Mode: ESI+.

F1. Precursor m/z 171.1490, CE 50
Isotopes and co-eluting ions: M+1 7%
46.0652:100[C2H8N+] 72.0445:84[C3H6NO+] 89.0710:47[C3H9N2O+] 171.1495:46[C9H19N2O+ (precursor)] 101.0880:23 94.0324:21
Ion C9H19N2O+, likely [M+H]+ of C9H18N2O; structure open. Class: Organic carbonic acids and derivatives. Estimated probability 0.82. Observed at 17.0 min.
Chance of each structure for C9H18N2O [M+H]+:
- 3-Cyclohexyl-1,1-dimethylurea, CN(C)C(=O)NC1CCCCC1: 0.15
- none of these: 0.85

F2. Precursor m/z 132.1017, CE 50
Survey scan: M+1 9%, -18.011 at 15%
86.0963:100[C5H12N+] 44.0495:8[C2H6N+] 69.0701:7[C5H9+] 132.1036:6 48.0317:4 47.9284:4
[M+H]+ of C6H13NO2; probably Leucine, CC(C)CC(N)C(=O)O or a near isomer. Class: Carboxylic acids and derivatives. Estimated probability 0.82. Observed at 17.0 min.
Chance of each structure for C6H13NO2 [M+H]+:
- Leucine, CC(C)CC(N)C(=O)O: 0.82
- none of these: 0.18

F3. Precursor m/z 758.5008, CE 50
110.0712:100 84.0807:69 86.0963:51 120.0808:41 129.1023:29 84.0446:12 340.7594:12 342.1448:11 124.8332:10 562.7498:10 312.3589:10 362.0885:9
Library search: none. No confident formula. Small ions: 129.1023 C6H13N2O+, 120.0808 C8H10N+, 110.0712 C5H8N3+, 86.0963 C5H12N+, 84.0807 C5H10N+, 84.0446 C4H6NO+. Often a marker: 120.0808 (phenylalanine immonium), 110.0712 (histidine immonium), 86.0963 (leucine or isoleucine immonium); isomers are possible. The spectrum may be mixed. Observed at 17.0 min.

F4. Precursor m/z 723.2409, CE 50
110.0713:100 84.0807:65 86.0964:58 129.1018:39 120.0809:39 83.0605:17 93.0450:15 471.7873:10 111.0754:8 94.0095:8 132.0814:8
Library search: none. No confident formula. Small ions: 129.1018 C6H13N2O+, 120.0809 C8H10N+, 110.0713 C5H8N3+, 93.0450 C5H5N2+, 86.0964 C5H12N+, 84.0807 C5H10N+, 83.0605 C4H7N2+. Often a marker: 120.0809 (phenylalanine immonium), 110.0713 (histidine immonium), 86.0964 (leucine or isoleucine immonium); isomers are possible. The spectrum may be mixed. Observed at 17.0 min.

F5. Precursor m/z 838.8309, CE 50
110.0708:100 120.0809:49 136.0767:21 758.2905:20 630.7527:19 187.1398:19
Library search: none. No confident formula. Small ions: 120.0809 C8H10N+, 110.0708 C5H8N3+. Often a marker: 120.0809 (phenylalanine immonium), 110.0708 (histidine immonium); isomers are possible. The spectrum may be mixed. Observed at 17.0 min.

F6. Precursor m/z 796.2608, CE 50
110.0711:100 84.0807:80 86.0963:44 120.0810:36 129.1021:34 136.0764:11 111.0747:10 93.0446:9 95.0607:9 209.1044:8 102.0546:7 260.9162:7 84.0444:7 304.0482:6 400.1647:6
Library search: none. No confident formula. Small ions: 129.1021 C6H13N2O+, 120.0810 C8H10N+, 110.0711 C5H8N3+, 102.0546 C4H8NO2+, 95.0607 C5H7N2+, 93.0446 C5H5N2+, 86.0963 C5H12N+, 84.0807 C5H10N+, 84.0444 C4H6NO+. Often a marker: 120.0810 (phenylalanine immonium), 110.0711 (histidine immonium), 86.0963 (leucine or isoleucine immonium); isomers are possible. The spectrum may be mixed. Observed at 17.0 min.

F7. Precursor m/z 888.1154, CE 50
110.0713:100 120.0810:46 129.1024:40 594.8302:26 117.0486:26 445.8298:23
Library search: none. No confident formula. Small ions: 129.1024 C6H13N2O+, 120.0810 C8H10N+, 110.0713 C5H8N3+. Often a marker: 120.0810 (phenylalanine immonium), 110.0713 (histidine immonium); isomers are possible. The spectrum may be mixed. Observed at 17.0 min.

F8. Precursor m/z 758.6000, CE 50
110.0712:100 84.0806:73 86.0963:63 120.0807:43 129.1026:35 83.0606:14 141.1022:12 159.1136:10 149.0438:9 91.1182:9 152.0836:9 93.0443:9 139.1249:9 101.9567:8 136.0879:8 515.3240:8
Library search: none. No confident formula. Small ions: 141.1022 C7H13N2O+, 129.1026 C6H13N2O+, 120.0807 C8H10N+, 110.0712 C5H8N3+, 93.0443 C5H5N2+, 86.0963 C5H12N+, 84.0806 C5H10N+, 83.0606 C4H7N2+. Often a marker: 120.0807 (phenylalanine immonium), 110.0712 (histidine immonium), 86.0963 (leucine or isoleucine immonium); isomers are possible. The spectrum may be mixed. Observed at 17.0 min.

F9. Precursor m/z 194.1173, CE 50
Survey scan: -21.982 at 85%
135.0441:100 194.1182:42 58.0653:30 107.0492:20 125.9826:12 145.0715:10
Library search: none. No confident formula. Losses from the precursor: C3H9N to 135.0441. Small ions: 107.0492 C7H7O+, 58.0653 C3H8N+. Observed at 17.0 min.

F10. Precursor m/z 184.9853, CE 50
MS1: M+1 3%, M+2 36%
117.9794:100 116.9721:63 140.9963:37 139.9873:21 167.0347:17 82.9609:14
Likely inorganic or metal-containing ion. Estimated probability 0.80. Observed at 17.1 min.

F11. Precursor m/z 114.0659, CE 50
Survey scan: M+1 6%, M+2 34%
114.0660:100[C4H8N3O+ (precursor)] 44.0494:100[C2H6N+] 72.0809:15 86.0712:7[C3H8N3+] 86.0604:7
Likely Creatinine, CN1CC(=O)NC1=N (C4H7N3O, [M+H]+). Class: Carboxylic acids and derivatives. Estimated probability 0.87. Observed at 17.0 min.
Chance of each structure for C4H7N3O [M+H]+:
- Creatinine, CN1CC(=O)NC1=N: 0.87
- none of these: 0.13

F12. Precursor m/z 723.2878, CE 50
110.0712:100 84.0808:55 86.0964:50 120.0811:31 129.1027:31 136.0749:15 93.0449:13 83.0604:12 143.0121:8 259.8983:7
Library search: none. No confident formula. Small ions: 120.0811 C8H10N+, 110.0712 C5H8N3+, 93.0449 C5H5N2+, 86.0964 C5H12N+, 84.0808 C5H10N+, 83.0604 C4H7N2+. Often a marker: 120.0811 (phenylalanine immonium), 110.0712 (histidine immonium), 86.0964 (leucine or isoleucine immonium); isomers are possible. Observed at 17.0 min.

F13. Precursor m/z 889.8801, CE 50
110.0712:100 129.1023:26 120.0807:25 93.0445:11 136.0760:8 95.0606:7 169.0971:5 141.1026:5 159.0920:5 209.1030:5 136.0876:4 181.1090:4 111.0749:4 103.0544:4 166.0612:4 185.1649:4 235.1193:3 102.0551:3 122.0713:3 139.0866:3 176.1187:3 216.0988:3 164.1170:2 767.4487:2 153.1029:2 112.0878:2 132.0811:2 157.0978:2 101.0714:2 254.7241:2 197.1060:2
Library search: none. No confident formula. Small ions: 169.0971 C8H13N2O2+, 141.1026 C7H13N2O+, 136.0760 C8H10NO+, 129.1023 C6H13N2O+, 120.0807 C8H10N+, 110.0712 C5H8N3+, 95.0606 C5H7N2+, 93.0445 C5H5N2+. Often a marker: 120.0807 (phenylalanine immonium), 110.0712 (histidine immonium); isomers are possible. The spectrum may be mixed. Observed at 17.0 min.

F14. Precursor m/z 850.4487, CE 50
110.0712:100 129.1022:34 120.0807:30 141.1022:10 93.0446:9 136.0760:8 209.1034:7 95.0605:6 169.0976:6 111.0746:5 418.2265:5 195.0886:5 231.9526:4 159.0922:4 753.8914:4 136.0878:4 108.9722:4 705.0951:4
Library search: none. No confident formula. Small ions: 141.1022 C7H13N2O+, 136.0760 C8H10NO+, 129.1022 C6H13N2O+, 120.0807 C8H10N+, 110.0712 C5H8N3+, 95.0605 C5H7N2+, 93.0446 C5H5N2+. Often a marker: 120.0807 (phenylalanine immonium), 110.0712 (histidine immonium); isomers are possible. The spectrum may be mixed. Observed at 17.0 min.

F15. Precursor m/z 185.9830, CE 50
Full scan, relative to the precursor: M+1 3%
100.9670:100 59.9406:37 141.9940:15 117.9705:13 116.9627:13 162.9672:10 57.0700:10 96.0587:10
Likely inorganic or metal-containing ion. Estimated probability 0.80. Observed at 17.0 min.

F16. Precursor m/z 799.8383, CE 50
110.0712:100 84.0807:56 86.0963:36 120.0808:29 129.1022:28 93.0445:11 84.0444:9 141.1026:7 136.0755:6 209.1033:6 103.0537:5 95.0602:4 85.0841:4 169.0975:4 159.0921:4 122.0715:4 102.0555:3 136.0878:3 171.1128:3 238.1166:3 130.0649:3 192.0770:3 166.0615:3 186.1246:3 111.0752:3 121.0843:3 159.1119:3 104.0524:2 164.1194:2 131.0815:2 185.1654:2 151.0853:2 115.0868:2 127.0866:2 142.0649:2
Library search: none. No confident formula. Small ions: 141.1026 C7H13N2O+, 136.0755 C8H10NO+, 129.1022 C6H13N2O+, 120.0808 C8H10N+, 110.0712 C5H8N3+, 93.0445 C5H5N2+, 86.0963 C5H12N+, 84.0807 C5H10N+, 84.0444 C4H6NO+. Often a marker: 120.0808 (phenylalanine immonium), 110.0712 (histidine immonium), 86.0963 (leucine or isoleucine immonium); isomers are possible. The spectrum may be mixed. Observed at 17.0 min.

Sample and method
Sample origin: Homo sapiens (uninfected)
MS platform: Thermo Orbitrap Exploris 240
This injection: treatment: vehicle (DMSO); time: 8 h; material: red blood cells; health: uninfected; chromatography: HILIC; Atlantis Premier BEH Z-HILIC (100 x 2.1mm, 1.7um)
Project: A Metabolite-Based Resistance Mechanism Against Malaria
